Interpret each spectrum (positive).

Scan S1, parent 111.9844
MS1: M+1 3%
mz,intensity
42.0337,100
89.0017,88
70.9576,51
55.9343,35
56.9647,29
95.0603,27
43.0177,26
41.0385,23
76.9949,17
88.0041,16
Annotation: Unassigned. Retention 18.6 min. Energy setting: 35.

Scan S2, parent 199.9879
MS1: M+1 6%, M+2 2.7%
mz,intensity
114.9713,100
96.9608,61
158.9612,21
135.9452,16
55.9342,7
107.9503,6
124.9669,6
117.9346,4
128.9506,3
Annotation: Reads as inorganic or metal-containing ion. Retention 18.6 min. Energy setting: 20.

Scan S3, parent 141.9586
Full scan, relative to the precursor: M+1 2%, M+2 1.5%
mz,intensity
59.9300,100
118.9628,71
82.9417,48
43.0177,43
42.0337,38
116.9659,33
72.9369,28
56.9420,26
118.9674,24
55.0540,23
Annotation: Reads as inorganic or metal-containing ion. Retention 18.6 min. Energy setting: 35.

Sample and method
Species: Homo sapiens
Instrument: Thermo Orbitrap Fusion Lumos Tribrid
Health: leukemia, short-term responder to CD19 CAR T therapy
Method: reversed-phase positive mode
Treatment: rapamycin (mTOR inhibitor)
Material: CAR-T cells
This injection: outcome: Short term responders
Study: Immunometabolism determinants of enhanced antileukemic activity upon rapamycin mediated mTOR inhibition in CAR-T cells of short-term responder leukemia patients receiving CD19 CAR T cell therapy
